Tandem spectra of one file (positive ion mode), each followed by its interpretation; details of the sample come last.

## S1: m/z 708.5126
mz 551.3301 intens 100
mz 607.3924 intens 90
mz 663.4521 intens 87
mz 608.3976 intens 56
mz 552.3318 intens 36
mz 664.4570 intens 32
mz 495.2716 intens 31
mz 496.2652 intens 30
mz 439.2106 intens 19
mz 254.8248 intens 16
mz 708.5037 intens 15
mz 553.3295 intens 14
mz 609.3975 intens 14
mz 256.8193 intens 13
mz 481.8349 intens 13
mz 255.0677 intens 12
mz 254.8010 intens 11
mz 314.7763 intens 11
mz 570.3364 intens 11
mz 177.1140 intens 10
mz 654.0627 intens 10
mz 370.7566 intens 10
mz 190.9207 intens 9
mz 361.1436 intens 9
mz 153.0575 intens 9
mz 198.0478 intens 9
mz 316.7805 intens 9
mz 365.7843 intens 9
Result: Losses from the precursor: C2H7N to 663.4521. Candidate ion formulas, none certain: C37H75NO9P+, score 0.13. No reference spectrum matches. RT = 11.1 min

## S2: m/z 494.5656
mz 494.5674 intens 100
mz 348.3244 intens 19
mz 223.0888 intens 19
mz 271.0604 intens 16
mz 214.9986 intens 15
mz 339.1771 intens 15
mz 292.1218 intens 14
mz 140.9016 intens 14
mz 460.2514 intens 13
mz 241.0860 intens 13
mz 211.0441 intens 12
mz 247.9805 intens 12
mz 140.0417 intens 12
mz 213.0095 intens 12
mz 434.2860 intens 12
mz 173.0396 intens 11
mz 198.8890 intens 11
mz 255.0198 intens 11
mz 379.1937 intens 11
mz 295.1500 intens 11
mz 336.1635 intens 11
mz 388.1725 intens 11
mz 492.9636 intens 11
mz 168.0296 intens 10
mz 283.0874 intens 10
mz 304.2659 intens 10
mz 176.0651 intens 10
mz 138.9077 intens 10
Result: Ion formula probably C34H72N+. Much of the strong signal is not assigned to this ion. RT = 11.6 min

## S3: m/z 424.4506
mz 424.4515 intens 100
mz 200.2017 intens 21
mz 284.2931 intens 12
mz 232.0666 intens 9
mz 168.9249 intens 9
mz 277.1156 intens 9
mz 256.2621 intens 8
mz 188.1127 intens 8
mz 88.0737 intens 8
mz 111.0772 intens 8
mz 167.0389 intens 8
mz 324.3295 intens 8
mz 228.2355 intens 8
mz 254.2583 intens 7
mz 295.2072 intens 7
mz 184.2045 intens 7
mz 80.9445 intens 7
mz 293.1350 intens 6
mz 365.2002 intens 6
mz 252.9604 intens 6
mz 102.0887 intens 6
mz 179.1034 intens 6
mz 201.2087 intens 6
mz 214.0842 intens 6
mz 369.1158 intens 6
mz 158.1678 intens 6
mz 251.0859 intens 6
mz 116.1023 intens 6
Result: Ion formula probably C28H58NO+. RT = 10.9 min

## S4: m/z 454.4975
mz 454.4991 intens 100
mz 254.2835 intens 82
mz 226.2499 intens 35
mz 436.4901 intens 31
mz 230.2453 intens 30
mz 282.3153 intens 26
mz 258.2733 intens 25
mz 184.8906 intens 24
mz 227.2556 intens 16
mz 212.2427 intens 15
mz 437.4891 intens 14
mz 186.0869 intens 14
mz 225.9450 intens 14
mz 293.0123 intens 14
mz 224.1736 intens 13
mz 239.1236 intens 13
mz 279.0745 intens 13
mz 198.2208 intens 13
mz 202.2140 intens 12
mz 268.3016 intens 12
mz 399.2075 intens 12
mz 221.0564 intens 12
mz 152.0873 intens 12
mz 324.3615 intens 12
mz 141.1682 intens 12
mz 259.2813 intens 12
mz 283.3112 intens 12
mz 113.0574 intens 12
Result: Ion formula probably C30H64NO+. Much of the strong signal is not assigned to this ion. RT = 10.3 min

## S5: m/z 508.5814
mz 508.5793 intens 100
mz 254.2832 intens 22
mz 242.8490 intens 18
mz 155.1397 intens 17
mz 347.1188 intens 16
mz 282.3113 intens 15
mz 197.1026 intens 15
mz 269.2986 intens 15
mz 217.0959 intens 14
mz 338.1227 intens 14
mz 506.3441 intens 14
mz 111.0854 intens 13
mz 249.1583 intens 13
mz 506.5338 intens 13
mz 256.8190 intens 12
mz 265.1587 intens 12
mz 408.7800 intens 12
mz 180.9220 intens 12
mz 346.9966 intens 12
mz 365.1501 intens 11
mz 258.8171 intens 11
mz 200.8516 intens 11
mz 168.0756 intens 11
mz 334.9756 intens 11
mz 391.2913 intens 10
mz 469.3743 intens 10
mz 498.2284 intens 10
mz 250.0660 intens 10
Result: Ion formula probably C35H74N+. Much of the strong signal is not assigned to this ion. RT = 10.2 min

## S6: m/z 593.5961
mz 310.3109 intens 100 [C20H40NO+]
mz 327.3360 intens 34 [C20H43N2O+]
mz 311.3142 intens 23
mz 309.3254 intens 22 [C20H41N2+]
mz 256.8192 intens 12
mz 395.1585 intens 12
mz 148.0087 intens 11
mz 474.9770 intens 11
mz 80.9480 intens 10
mz 204.0847 intens 10
mz 430.6905 intens 10
mz 220.9558 intens 10
mz 589.5542 intens 10
mz 310.3621 intens 10
mz 99.0046 intens 9
mz 138.9051 intens 9
mz 152.0995 intens 9
mz 198.8593 intens 9
mz 164.9361 intens 9
mz 337.0985 intens 8
mz 328.3429 intens 8
mz 457.3467 intens 8
mz 147.9458 intens 8
mz 563.2077 intens 8
mz 464.1952 intens 7
mz 415.1307 intens 7
mz 590.4233 intens 7
mz 237.1051 intens 7
Result: Ion C38H77N2O2+, likely [M+H]+ of C38H76N2O2; structure open. Likely class: Fatty Acyls. (p = 0.75). RT = 10.6 min.
Chance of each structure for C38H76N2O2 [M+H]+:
CCCCCCCCCCCCCCCCCC(=O)NCCNC(=O)CCCCCCCCCCCCCCCCC, p=0.44
CC(C)CCCCCCCCCCCCCCC(=O)NCCNC(=O)CCCCCCCCCCCCCCC(C)C, p=0.07
not listed, p=0.49

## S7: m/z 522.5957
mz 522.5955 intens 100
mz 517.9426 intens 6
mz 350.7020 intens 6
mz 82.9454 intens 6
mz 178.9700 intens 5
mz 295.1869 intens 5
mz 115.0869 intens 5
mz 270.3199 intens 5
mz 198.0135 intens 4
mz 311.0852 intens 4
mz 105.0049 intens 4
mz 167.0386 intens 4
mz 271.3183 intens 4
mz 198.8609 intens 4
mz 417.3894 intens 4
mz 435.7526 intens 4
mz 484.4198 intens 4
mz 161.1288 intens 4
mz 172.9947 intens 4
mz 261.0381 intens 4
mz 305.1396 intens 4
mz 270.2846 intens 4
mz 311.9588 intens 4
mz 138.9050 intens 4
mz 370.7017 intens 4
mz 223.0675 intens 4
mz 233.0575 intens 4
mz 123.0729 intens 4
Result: Ion formula probably C36H76N+. A better scan would help confirm this. RT = 10.8 min

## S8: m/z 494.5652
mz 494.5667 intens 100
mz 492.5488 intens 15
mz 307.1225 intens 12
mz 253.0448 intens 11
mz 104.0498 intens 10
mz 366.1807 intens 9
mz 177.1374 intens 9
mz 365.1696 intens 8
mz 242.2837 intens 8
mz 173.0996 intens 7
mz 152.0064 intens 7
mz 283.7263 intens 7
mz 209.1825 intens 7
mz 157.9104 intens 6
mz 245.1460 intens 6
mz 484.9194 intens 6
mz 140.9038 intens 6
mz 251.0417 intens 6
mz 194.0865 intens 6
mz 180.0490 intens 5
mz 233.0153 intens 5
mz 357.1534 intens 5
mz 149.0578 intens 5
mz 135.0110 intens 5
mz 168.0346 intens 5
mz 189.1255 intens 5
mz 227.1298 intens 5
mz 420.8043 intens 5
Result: Ion formula probably C34H72N+. RT = 9.8 min

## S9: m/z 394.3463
mz 394.3480 intens 100 [precursor]
mz 134.0963 intens 53 [C9H12N+]
mz 322.2521 intens 43 [C23H32N+ (loss of C5H12)]
mz 184.8928 intens 13
mz 323.2615 intens 12
mz 223.0145 intens 7
mz 135.0844 intens 7
mz 135.0989 intens 6
mz 138.8983 intens 6
mz 148.0863 intens 6
mz 296.0556 intens 6
mz 147.0985 intens 6
mz 338.1052 intens 6
mz 169.0386 intens 5
mz 182.8956 intens 5
mz 391.2410 intens 5
mz 261.1349 intens 5
mz 320.7382 intens 5
mz 95.0709 intens 5
mz 231.0957 intens 5
mz 191.0661 intens 5
mz 350.1817 intens 5
mz 133.0893 intens 4
mz 312.9891 intens 4
mz 316.9615 intens 4
mz 213.1081 intens 4
mz 282.2251 intens 4
mz 136.0989 intens 4
Result: Tentatively DODPA, CC(C)(C)CC(C)(C)c1ccc(Nc2ccc(C(C)(C)CC(C)(C)C)cc2)cc1 or a related isomer (C28H43N, [M+H]+). Likely class: Benzene and substituted derivatives. (p = 0.58). RT = 9.8 min.
Chance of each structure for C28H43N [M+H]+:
DODPA, CC(C)(C)CC(C)(C)c1ccc(Nc2ccc(C(C)(C)CC(C)(C)C)cc2)cc1, p=0.31
not listed, p=0.69

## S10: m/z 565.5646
mz 310.3103 intens 100 [C20H40NO+]
mz 282.2780 intens 84 [C18H36NO+]
mz 311.3140 intens 32
mz 299.3040 intens 30 [C18H39N2O+]
mz 281.2939 intens 28 [C18H37N2+]
mz 283.2805 intens 23
mz 327.3357 intens 15 [C20H43N2O+]
mz 328.3340 intens 11
mz 309.3232 intens 8
mz 547.5673 intens 7
mz 200.8572 intens 7
mz 312.3112 intens 7
mz 311.3727 intens 6
mz 304.9798 intens 6
mz 309.8112 intens 5
mz 137.1302 intens 5
mz 281.3368 intens 5
mz 284.2816 intens 5
mz 291.2791 intens 5 [C19H35N2+]
mz 249.1532 intens 5
mz 282.3460 intens 5
mz 396.8394 intens 5
mz 133.0844 intens 5
mz 256.8222 intens 5
mz 287.0941 intens 5
mz 314.3015 intens 5
mz 350.9402 intens 5
mz 56.9066 intens 5
Result: [M+H]+ of C36H72N2O2; probably N-[2-(hexadecanoylamino)ethyl]octadecanamide, CCCCCCCCCCCCCCCCCC(=O)NCCNC(=O)CCCCCCCCCCCCCCC or a near isomer. Likely class: Fatty Acyls. (p = 0.74). RT = 10.5 min.
Chance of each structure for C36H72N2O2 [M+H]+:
N-[2-(hexadecanoylamino)ethyl]octadecanamide, CCCCCCCCCCCCCCCCCC(=O)NCCNC(=O)CCCCCCCCCCCCCCC, p=0.74
not listed, p=0.26

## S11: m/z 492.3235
mz 363.1730 intens 100 [C22H23N2O3+ (loss of C8H19N)]
mz 307.1078 intens 72 [C18H15N2O3+ (loss of C12H27N)]
mz 251.0454 intens 38
mz 364.1711 intens 33
mz 419.2377 intens 21
mz 307.2583 intens 14
mz 147.1177 intens 14 [C11H15+]
mz 124.0808 intens 12
mz 63.0254 intens 11
mz 99.0779 intens 11
mz 308.1102 intens 11
mz 107.8700 intens 11
mz 365.1877 intens 11 [C22H25N2O3+ (loss of C8H17N)]
mz 282.1848 intens 10 [C19H24NO+]
mz 212.8352 intens 10
mz 269.0674 intens 9
mz 309.2826 intens 9
mz 433.3125 intens 9
mz 123.0753 intens 8 [C3H11N2O3+]
mz 475.3759 intens 8
mz 181.0800 intens 8
mz 252.0511 intens 8
mz 203.8946 intens 8
mz 338.8912 intens 8
mz 172.0863 intens 8 [C10H10N3+]
mz 476.2995 intens 8
mz 246.0401 intens 8
mz 348.1348 intens 7
Result: Ion formula probably C30H42N3O3+. A better scan would help confirm this. (p = 0.70). RT = 8.2 min

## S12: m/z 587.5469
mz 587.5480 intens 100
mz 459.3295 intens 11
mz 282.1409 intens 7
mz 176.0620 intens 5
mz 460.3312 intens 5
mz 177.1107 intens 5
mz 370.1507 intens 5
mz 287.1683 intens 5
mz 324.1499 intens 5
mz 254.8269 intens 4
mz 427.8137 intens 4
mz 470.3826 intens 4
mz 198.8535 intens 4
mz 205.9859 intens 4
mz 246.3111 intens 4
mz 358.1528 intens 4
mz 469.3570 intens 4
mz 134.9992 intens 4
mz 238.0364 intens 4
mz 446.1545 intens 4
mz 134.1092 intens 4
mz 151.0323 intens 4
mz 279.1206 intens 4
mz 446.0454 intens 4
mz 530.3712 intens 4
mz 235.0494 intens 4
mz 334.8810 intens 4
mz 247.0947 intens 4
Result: Ion formula C36H72N2NaO2+; adduct and structure open. This ion alone may not settle the call. RT = 10.5 min

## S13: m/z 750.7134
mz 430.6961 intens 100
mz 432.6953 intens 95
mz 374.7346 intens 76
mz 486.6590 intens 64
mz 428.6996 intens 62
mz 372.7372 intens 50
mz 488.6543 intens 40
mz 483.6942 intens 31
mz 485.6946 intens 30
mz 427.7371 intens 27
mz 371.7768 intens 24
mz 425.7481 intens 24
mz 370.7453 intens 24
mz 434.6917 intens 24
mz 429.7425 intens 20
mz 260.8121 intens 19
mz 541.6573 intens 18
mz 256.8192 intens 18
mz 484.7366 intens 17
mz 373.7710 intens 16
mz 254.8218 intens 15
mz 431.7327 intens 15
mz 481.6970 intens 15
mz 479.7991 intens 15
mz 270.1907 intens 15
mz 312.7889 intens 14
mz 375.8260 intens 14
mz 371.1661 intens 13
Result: Ion formula probably C51H92NO2+. Much of the strong signal is not assigned to this ion. RT = 10.7 min

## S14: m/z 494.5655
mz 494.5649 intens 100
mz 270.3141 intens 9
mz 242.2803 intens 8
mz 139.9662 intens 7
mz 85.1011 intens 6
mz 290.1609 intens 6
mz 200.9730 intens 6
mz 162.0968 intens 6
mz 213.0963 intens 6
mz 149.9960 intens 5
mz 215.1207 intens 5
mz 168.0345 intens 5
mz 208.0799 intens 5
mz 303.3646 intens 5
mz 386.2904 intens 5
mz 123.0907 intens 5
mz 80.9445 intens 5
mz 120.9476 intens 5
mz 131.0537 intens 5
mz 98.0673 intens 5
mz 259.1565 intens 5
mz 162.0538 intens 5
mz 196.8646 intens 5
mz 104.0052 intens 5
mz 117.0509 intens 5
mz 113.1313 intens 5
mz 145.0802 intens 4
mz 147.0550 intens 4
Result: Ion formula probably C34H72N+. RT = 11.0 min

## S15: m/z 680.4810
mz 607.3927 intens 100 [C38H56O4P+ (loss of C4H11N)]
mz 551.3292 intens 88 [C34H48O4P+ (loss of C8H19N)]
mz 495.2668 intens 78 [C30H40O4P+ (loss of C12H27N)]
mz 663.4561 intens 68 [C42H64O4P+ (loss of NH3)]
mz 552.3322 intens 45
mz 608.3945 intens 43
mz 664.4556 intens 32
mz 496.2701 intens 32
mz 439.2042 intens 16 [C26H32O4P+]
mz 609.3970 intens 16
mz 665.4609 intens 9
mz 553.3330 intens 8
mz 497.2755 intens 7
mz 666.4673 intens 4 [C41H65NO4P+ (loss of CH2)]
Result: [M+NH4]+ of C42H63O4P, probably Tris(2,4-di-tert-butylphenyl)phosphate, CC(C)(C)c1ccc(OP(=O)(Oc2ccc(C(C)(C)C)cc2C(C)(C)C)Oc2ccc(C(C)(C)C)cc2C(C)(C)C)c(C(C)(C)C)c1. Likely class: Organic phosphoric acids and derivatives. (p = 0.82). RT = 11.1 min.
Chance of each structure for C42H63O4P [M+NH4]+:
Tris(2,4-di-tert-butylphenyl)phosphate, CC(C)(C)c1ccc(OP(=O)(Oc2ccc(C(C)(C)C)cc2C(C)(C)C)Oc2ccc(C(C)(C)C)cc2C(C)(C)C)c(C(C)(C)C)c1, p=0.82
not listed, p=0.18

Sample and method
Organism: Porites
Acquired on: maXis
Study design: Coral (Porites) samples were collected to allow 3D visualization of the coral metabolome.
Sample metadata: material: coral tissue
Data set: 3D Coral Metabolomics
